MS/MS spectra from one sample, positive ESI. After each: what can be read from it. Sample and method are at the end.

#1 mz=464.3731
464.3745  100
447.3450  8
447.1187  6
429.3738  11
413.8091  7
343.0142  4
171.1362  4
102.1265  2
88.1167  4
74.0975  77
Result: Ion formula probably C28H50NO4+. Class: Steroids and steroid derivatives. A better scan would help confirm this. tR 8.4 min.
Peak assignments: 74.0975: C4H12N+; 447.3450: C28H47O4+ (NH3 lost); 464.3745: C28H50NO4+ (precursor)

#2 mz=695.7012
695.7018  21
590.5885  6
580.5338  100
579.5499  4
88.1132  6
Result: Likely inorganic or metal-containing ion. tR 8.3 min.

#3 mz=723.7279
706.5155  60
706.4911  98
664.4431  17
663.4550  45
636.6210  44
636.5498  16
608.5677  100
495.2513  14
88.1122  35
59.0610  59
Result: Low-mass fragments fit 88.1122 C5H14N+, 59.0610 C2H7N2+. tR 8.8 min.

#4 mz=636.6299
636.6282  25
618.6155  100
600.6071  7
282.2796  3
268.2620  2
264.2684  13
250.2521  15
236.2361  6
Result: A weak lead: Cer 41:1;O2, C41H81NO3, [M+H]+. tR 8.7 min.
Peak assignments: 236.2361: C16H30N+; 250.2521: C17H32N+; 264.2684: C18H34N+; 600.6071: C41H78NO+ (2 H2O lost); 618.6155: C41H80NO2+ (H2O lost); 636.6282: C41H82NO3+ (precursor)

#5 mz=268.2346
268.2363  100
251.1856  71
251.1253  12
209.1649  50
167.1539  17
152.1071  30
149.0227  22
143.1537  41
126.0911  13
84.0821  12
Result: Low-mass fragments fit 143.1537 C8H19N2+. tR 12.0 min.

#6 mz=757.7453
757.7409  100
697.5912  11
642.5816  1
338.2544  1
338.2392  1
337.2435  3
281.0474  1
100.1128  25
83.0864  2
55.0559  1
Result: Low-mass fragments fit 100.1128 C6H14N+, 83.0864 C6H11+. tR 9.3 min.

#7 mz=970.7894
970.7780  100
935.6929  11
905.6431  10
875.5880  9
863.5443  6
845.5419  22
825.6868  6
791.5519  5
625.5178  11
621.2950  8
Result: Ion formula probably C63H104NO6+. tR 10.1 min.

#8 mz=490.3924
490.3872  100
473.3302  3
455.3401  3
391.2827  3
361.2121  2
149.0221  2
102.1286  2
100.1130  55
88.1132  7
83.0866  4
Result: Ion C30H52NO4+, likely [M+H]+ of C30H51NO4; structure open. tR 14.3 min.
Peak assignments: 83.0866: C6H11+; 100.1130: C6H14N+; 391.2827: C24H39O4+ (C6H13N lost); 490.3872: C30H52NO4+ (precursor)

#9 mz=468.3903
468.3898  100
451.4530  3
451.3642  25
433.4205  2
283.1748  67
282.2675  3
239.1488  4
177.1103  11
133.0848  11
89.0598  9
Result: Tentatively Hexaethylene glycol monododecyl ether, CCCCCCCCCCCCOCCOCCOCCOCCOCCOCCO or a related isomer (C24H50O7, [M+NH4]+). Class: Organooxygen compounds. tR 8.4 min.
Structure candidates for C24H50O7 [M+NH4]+, most likely first: Hexaethylene glycol monododecyl ether, CCCCCCCCCCCCOCCOCCOCCOCCOCCOCCO, p=29%; CCCCCCCCCCC(C)OCCOCCOCCOCCOCCOCCO (in silico), p=4%; CCCCCCCC(CCCC)OCCOCCOCCOCCOCCOCCO, p=3%; not listed, p=64%
Peak assignments: 239.1488: C10H23O6+; 283.1748: C12H27O7+; 451.3642: C24H51O7+ (NH3 lost); 468.3898: C24H54NO7+ (precursor)

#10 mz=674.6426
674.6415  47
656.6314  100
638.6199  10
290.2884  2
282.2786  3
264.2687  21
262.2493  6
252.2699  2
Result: A weak lead: Cer 44:3;O2, C44H83NO3, [M+H]+. tR 8.6 min.
Peak assignments: 264.2687: C18H34N+; 638.6199: C44H80NO+ (2 H2O lost); 656.6314: C44H82NO2+ (H2O lost); 674.6415: C44H84NO3+ (precursor)

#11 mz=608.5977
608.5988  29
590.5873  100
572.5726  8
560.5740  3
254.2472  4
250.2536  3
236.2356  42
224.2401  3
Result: A weak lead: Cer 39:1;O2, C39H77NO3, [M+H]+. tR 8.3 min.
Peak assignments: 254.2472: C16H32NO+; 590.5873: C39H76NO2+ (H2O lost); 608.5988: C39H78NO3+ (precursor)

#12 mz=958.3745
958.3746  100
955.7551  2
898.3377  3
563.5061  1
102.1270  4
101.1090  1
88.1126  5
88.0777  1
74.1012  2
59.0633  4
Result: Low-mass fragments fit 102.1270 C6H16N+, 88.1126 C5H14N+. tR 10.4 min.

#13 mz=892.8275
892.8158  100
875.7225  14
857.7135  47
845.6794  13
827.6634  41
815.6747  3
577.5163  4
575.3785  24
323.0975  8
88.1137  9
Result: Ion formula probably C56H110NO6+. A better scan would help confirm this. tR 10.4 min.

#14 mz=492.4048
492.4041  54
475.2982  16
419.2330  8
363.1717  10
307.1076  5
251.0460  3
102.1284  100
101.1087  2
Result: Ion formula probably C30H54NO4+. The call may need more than this one scan. tR 8.8 min.

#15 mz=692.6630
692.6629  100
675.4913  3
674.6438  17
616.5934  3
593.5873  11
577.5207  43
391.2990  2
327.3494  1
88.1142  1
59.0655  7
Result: Likely inorganic or metal-containing ion. tR 8.3 min.

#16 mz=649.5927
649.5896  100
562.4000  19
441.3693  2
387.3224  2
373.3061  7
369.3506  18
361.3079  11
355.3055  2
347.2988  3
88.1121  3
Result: Composition C45H77O2+; not identified further. A better scan would help confirm this. tR 10.7 min.

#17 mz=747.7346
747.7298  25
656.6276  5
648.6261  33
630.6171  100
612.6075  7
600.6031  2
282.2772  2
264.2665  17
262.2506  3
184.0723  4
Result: Tentative formulas, best first: C48H95N2O3+ 0.39. tR 8.5 min.

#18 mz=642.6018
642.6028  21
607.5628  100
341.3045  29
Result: Ion formula probably C39H80NO5+. tR 8.9 min.
Peak assignments: 341.3045: C21H41O3+; 607.5628: C39H75O4+ (H2O + NH3 lost); 642.6028: C39H80NO5+ (precursor)

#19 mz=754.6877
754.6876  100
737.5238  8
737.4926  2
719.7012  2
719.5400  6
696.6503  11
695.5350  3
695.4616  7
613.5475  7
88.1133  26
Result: Composition C46H92NO6+; not identified further. A better scan would help confirm this. tR 9.1 min.

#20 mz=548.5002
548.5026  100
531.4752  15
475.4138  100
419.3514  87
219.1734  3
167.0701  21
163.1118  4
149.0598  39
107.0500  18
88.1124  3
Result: Tentatively Irganox 1076, CCCCCCCCCCCCCCCCCCOC(=O)CCc1cc(C(C)(C)C)c(O)c(C(C)(C)C)c1 or a related isomer (C35H62O3, [M+NH4]+). Class: Fatty Acyls. tR 13.7 min.
Structure candidates for C35H62O3 [M+NH4]+, most likely first: Irganox 1076, CCCCCCCCCCCCCCCCCCOC(=O)CCc1cc(C(C)(C)C)c(O)c(C(C)(C)C)c1, p=54%; octadecyl 3-(2,3-ditert-butyl-4-hydroxyphenyl)propanoate, CCCCCCCCCCCCCCCCCCOC(=O)CCc1ccc(O)c(C(C)(C)C)c1C(C)(C)C, p=3%; not listed, p=43%
Peak assignments: 107.0500: C7H7O+; 149.0598: C9H9O2+; 163.1118: C11H15O+; 167.0701: C9H11O3+; 419.3514: C27H47O3+; 475.4138: C31H55O3+ (C4H11N lost); 531.4752: C35H63O3+ (NH3 lost); 548.5026: C35H66NO3+ (precursor)

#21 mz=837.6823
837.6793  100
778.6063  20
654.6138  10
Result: Lipid SM 42:1;O2 (C47H95N2O6P, [M+Na]+); chains and positions are not fixed. tR 8.6 min.
Peak assignments: 778.6063: C44H86NNaO6P+ (C3H9N lost); 837.6793: C47H95N2NaO6P+ (precursor)

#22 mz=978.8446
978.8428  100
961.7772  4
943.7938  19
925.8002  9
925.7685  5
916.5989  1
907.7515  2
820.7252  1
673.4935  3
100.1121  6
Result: Ion formula probably C63H112NO6+. tR 10.1 min.

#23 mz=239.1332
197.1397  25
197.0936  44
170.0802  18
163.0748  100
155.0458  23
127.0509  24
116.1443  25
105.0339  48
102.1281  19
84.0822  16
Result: Unassigned. tR 12.5 min.

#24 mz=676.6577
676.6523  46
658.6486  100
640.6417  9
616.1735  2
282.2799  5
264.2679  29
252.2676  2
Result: A weak lead: Cer 44:2;O2, C44H85NO3, [M+H]+. tR 8.9 min.
Peak assignments: 264.2679: C18H34N+; 282.2799: C18H36NO+; 640.6417: C44H82NO+ (2 H2O lost); 658.6486: C44H84NO2+ (H2O lost); 676.6523: C44H86NO3+ (precursor)

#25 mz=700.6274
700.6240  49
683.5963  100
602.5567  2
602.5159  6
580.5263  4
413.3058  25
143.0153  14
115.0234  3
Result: Tentative formulas, best first: C45H82NO4+ 0.11. tR 10.0 min.

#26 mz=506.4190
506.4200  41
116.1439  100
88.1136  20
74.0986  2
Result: Low-mass fragments fit 116.1439 C7H18N+. Tentative formulas, best first: C31H56NO4+ 0.45. tR 12.7 min.

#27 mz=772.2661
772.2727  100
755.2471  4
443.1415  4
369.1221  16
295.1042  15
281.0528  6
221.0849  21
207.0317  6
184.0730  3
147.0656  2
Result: Likely siloxane background ion. tR 9.0 min.

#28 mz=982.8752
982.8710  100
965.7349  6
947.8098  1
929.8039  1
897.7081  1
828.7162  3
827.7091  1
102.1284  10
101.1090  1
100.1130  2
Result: Low-mass fragments fit 102.1284 C6H16N+, 100.1130 C6H14N+. tR 10.3 min.

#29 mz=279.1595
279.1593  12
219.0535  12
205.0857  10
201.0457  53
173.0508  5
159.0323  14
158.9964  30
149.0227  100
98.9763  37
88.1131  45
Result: Likely calcium adduct ion: CaC10H27N2O4+. tR 8.4 min.

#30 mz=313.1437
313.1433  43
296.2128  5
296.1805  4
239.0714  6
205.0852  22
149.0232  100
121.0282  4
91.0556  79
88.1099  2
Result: [M+H]+ of C19H20O4; probably Benzyl butyl phthalate, CCCCOC(=O)c1ccccc1C(=O)OCc1ccccc1 or a near isomer. tR 8.5 min.
Structure candidates for C19H20O4 [M+H]+, most likely first: Benzyl butyl phthalate, CCCCOC(=O)c1ccccc1C(=O)OCc1ccccc1, p=45%; not listed, p=55%
Peak assignments: 149.0232: C8H5O3+; 205.0852: C12H13O3+; 239.0714: C15H11O3+ (C4H10O lost); 313.1433: C19H21O4+ (precursor)

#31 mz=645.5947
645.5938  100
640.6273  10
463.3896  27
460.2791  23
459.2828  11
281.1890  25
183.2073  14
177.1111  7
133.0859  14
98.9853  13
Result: Ion C39H82O4P+, likely [M+H]+ of C39H81O4P; structure open. tR 9.2 min.

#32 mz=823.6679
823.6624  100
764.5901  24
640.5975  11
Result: Lipid SM 41:1;O2 (C46H93N2O6P, [M+Na]+); chains and positions are not fixed. tR 8.3 min.
Peak assignments: 764.5901: C43H84NNaO6P+ (C3H9N lost); 823.6624: C46H93N2NaO6P+ (precursor)

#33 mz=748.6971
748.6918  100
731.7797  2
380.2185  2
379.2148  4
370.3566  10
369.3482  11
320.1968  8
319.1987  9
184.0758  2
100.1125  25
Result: Ion formula probably C51H90NO2+. tR 10.7 min.

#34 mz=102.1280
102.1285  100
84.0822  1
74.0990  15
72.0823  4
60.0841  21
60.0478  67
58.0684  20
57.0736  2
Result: Ion formula probably C6H16N+. Much of the strong signal is not assigned to this ion. tR 8.6 min.

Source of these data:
Organism or sample type: Homo sapiens
Study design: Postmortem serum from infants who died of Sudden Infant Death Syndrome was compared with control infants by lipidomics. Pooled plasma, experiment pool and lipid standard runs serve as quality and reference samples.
Material: postmortem serum
Method: positive mode
Clinical group: Sudden Infant Death Syndrome
Study: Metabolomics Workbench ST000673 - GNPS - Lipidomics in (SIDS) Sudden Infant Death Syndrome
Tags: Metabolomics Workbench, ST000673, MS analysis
